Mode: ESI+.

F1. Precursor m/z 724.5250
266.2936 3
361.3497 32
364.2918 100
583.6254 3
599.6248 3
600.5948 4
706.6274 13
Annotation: Composition C41H75NO7P+; not identified further. A better scan would help confirm this. Eluted at 56.4 min.

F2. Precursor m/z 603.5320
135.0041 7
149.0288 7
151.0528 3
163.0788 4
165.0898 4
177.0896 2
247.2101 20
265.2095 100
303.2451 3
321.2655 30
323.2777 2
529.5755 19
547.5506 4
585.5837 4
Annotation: Composition C39H71O4+; not identified further. A better scan would help confirm this. Much of the strong signal is not assigned to this ion. Eluted at 56.4 min.

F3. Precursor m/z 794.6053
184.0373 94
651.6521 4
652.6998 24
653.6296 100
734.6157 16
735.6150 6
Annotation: Best ion formula, uncertain: C46H85NO7P+. A better scan would help confirm this. Eluted at 56.5 min.

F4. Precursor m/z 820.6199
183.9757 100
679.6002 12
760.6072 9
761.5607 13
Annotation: Best ion formula, uncertain: C48H87NO7P+. Eluted at 56.8 min.

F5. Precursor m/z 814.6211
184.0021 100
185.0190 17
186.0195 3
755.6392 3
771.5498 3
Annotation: Best ion formula, uncertain: C46H87NO8P+. What was isolated is the M+2 isotope of that ion. Eluted at 56.8 min.

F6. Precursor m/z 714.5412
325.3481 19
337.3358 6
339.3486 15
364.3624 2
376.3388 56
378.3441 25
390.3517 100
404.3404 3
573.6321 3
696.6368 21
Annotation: Ion C40H77NO7P+, likely [M+H]+ of C40H76NO7P; structure open. Likely class: Glycerophospholipids. A better scan would help confirm this. Eluted at 56.9 min.
Peak assignments: 325.3481 C22H45O+

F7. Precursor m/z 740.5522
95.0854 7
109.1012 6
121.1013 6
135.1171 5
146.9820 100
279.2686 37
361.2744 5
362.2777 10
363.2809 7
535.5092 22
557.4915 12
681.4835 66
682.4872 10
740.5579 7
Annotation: Ion C40H80NNaO7P+, likely [M+Na]+ of C40H80NO7P; structure open. Likely class: Glycerophospholipids. Eluted at 56.9 min.
Peak assignments: 740.5579 precursor; 681.4835 C37H71NaO7P+ loss of C3H9N; 535.5092 C35H67O3+; 361.2744 C23H37O3+; 279.2686 C19H35O+; 146.9820 C2H5NaO4P+; 135.1171 C10H15+; 121.1013 C9H13+; 109.1012 C8H13+; 95.0854 C7H11+

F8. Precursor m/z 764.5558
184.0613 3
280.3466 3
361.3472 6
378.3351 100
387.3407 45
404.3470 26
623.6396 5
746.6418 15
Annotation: Best ion formula, uncertain: C44H79NO7P+. A better scan would help confirm this. Eluted at 57.2 min.

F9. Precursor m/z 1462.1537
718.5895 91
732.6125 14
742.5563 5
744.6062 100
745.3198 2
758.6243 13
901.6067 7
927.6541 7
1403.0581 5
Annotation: Composition C80H164N2NaO14P2+; not identified further. Another ion of the same compound would help confirm this. Much of the strong signal is not assigned to this ion. Eluted at 57.3 min.

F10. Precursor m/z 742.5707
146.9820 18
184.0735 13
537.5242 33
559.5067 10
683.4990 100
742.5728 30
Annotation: Ion C40H82NNaO7P+, likely [M+Na]+ of C40H82NO7P; structure open. Likely class: Glycerophospholipids. Eluted at 57.3 min.
Peak assignments: 742.5728 precursor; 683.4990 C37H73NaO7P+ loss of C3H9N; 537.5242 C35H69O3+; 146.9820 C2H5NaO4P+

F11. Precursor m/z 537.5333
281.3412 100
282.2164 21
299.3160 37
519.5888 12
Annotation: Best ion formula, uncertain: C34H69N2O2+. A better scan would help confirm this. Much of the strong signal is not assigned to this ion. Eluted at 57.4 min.

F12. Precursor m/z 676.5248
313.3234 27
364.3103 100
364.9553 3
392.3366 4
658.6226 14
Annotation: Composition C37H75NO7P+; not identified further. Likely class: Glycerophospholipids. A better scan would help confirm this. Eluted at 57.4 min.

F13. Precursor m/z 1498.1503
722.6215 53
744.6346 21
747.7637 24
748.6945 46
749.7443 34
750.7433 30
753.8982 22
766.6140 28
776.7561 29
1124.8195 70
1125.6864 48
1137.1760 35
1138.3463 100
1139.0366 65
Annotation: Best ion formula, uncertain: C82H164NO17P2+. What was isolated is the M+1 isotope of that ion. Eluted at 57.5 min.

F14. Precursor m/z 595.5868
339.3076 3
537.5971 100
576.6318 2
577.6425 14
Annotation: Reads as inorganic or metal-containing ion. Eluted at 57.5 min.

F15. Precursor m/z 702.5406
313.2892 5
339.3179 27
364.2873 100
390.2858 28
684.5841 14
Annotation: Best ion formula, uncertain: C39H77NO7P+. A better scan would help confirm this. Eluted at 57.6 min.

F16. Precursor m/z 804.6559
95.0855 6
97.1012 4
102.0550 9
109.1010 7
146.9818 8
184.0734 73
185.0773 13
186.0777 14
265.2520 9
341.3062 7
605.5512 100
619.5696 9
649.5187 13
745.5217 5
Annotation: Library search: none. No confident formula. Low-mass fragments fit 109.1010 C8H13+, 102.0550 C4H8NO2+, 95.0855 C7H11+. Eluted at 57.6 min.

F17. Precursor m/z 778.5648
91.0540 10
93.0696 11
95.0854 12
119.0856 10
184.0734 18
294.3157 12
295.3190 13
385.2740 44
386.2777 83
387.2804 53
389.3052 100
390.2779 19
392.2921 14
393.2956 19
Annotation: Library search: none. No confident formula. Low-mass fragments fit 119.0856 C9H11+, 95.0854 C7H11+, 93.0696 C7H9+, 91.0540 C7H7+. Eluted at 57.7 min.

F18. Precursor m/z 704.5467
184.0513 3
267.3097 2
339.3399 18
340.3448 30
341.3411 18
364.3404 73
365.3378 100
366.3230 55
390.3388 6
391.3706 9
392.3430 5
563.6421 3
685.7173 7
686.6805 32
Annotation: Best ion formula, uncertain: C39H77NO7P+. What was isolated is the M+2 isotope of that ion. Eluted at 57.7 min.

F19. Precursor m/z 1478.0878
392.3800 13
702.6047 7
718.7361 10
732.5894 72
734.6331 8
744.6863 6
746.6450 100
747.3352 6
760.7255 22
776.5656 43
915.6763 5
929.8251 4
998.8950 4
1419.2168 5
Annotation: Best ion formula, uncertain: C82H156N2NaO14P2+. Another ion of the same compound would help confirm this. Much of the strong signal is not assigned to this ion. Eluted at 57.7 min.

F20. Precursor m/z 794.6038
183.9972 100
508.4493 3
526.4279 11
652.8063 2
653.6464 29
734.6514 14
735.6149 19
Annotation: Best ion formula, uncertain: C46H85NO7P+. A better scan would help confirm this. Much of the strong signal is not assigned to this ion. Eluted at 57.7 min.

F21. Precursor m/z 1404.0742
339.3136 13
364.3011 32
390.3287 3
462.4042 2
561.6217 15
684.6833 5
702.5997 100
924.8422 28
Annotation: Best ion formula, uncertain: C78H153N2O14P2+. Another ion of the same compound would help confirm this. Much of the strong signal is not assigned to this ion. Eluted at 57.7 min.

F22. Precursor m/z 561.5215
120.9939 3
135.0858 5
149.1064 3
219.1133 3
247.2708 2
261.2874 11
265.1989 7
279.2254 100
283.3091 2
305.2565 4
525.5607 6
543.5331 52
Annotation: Best ion formula, uncertain: C37H69O3+. A better scan would help confirm this. Much of the strong signal is not assigned to this ion. Eluted at 57.8 min.

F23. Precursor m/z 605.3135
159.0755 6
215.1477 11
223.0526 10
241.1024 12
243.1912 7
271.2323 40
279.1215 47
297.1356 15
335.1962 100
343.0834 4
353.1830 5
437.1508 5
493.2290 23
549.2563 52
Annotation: Composition C33H51O6P2+; not identified further. A better scan would help confirm this. Eluted at 58.0 min.

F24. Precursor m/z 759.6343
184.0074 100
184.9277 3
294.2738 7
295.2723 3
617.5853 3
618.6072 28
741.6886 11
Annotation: Best ion formula, uncertain: C43H88N2O6P+. A better scan would help confirm this. Eluted at 58.0 min.

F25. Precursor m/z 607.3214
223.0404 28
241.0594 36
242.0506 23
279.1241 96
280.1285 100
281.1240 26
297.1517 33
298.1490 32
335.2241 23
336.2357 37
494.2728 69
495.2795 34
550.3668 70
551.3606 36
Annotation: Best ion formula, uncertain: C33H51O6P2+. What was isolated is the M+2 isotope of that ion. Eluted at 58.0 min.

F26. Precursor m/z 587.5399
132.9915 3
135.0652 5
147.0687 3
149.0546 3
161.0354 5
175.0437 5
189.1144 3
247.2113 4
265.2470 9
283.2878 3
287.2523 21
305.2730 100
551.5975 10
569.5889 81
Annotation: Best ion formula, uncertain: C39H71O3+. A better scan would help confirm this. Much of the strong signal is not assigned to this ion. Eluted at 58.1 min.

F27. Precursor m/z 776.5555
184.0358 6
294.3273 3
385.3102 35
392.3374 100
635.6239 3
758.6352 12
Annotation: Composition C45H79NO7P+; not identified further. A better scan would help confirm this. Eluted at 58.1 min.

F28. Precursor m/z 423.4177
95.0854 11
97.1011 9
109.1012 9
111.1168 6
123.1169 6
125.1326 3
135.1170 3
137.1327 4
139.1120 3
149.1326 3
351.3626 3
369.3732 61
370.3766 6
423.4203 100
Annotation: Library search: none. Formula candidates: C28H55O2+, score 0.79. If C28H55O2+: main product ions: 369.3732 C24H49O2+, 351.3626 C24H47O+, 149.1326 C11H17+, 139.1120 C9H15O+, 137.1327 C10H17+, 135.1170 C10H15+, 125.1326 C9H17+, 123.1169 C9H15+, 111.1168 C8H15+, 109.1012 C8H13+, 97.1011 C7H13+, 95.0854 C7H11+. Eluted at 58.1 min.

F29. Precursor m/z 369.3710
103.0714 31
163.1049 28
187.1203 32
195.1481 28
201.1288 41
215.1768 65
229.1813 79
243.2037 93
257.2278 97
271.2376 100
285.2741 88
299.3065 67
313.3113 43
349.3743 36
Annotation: Best ion formula, uncertain: C24H49O2+. A better scan would help confirm this. Much of the strong signal is not assigned to this ion. Eluted at 58.1 min.

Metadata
Species: Homo sapiens
Acquired on: LTQ Orbitrap Velos
Treatment: MERS-CoV delta35 mutant infection
Material: Calu-3 2B4 cells
Time: 12 hours
Method: lipidomics, positive mode
Project: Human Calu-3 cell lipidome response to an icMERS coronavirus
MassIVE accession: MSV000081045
